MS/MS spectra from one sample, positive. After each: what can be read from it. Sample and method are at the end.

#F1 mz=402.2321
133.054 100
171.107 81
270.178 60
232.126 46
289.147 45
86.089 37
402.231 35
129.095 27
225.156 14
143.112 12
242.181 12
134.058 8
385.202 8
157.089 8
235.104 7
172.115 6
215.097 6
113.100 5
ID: Ion formula probably C17H32N5O6+. A better scan would help confirm this. Much of the strong signal is not assigned to this ion. It comes off at 1.0 min.

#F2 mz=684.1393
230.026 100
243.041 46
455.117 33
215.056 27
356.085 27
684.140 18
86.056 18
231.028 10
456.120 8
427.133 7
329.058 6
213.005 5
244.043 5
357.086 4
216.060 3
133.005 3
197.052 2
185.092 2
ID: Formula: undetermined. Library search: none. It comes off at 2.5 min.

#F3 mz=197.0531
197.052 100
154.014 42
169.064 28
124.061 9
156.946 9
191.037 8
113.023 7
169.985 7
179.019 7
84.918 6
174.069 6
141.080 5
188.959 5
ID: Fragments with one fitting formula: 113.023 C5H5O3+. Formula: undetermined. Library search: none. It comes off at 4.7 min.

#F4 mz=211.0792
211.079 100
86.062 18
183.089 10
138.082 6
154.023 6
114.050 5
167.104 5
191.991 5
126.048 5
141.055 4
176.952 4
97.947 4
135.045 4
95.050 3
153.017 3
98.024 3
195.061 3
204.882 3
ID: Fragments with one fitting formula: 98.024 C4H4NO2+, 95.050 C6H7O+. Formula: undetermined. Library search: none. It comes off at 5.6 min.

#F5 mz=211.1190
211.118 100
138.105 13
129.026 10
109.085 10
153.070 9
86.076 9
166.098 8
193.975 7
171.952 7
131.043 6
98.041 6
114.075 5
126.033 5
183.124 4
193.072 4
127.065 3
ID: Mass differences fit CO to 183.124, CH3NO to 166.098. Formula: undetermined. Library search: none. It comes off at 8.3 min.

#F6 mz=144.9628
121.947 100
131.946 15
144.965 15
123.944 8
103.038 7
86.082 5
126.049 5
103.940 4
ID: Reads as inorganic or metal-containing ion. It comes off at 8.5 min.

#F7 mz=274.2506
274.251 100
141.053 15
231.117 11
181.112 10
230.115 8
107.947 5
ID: Ion formula probably C19H32N+. A better scan would help confirm this. It comes off at 8.7 min.

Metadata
Organism listed for the study: Homo sapiens
Acquired on: maXis
Preparation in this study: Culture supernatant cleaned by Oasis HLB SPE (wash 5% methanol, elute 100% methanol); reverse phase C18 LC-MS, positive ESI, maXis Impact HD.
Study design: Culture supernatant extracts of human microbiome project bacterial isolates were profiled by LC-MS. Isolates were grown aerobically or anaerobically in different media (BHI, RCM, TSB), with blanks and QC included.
Extract: SPE, 100% methanol elution
Method: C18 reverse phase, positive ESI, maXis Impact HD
Material: culture supernatant
Medium: tryptic soy broth
Setting: aerobic
Strain: Actinomyces odontolyticus F0309
Title: HMP cultures full set
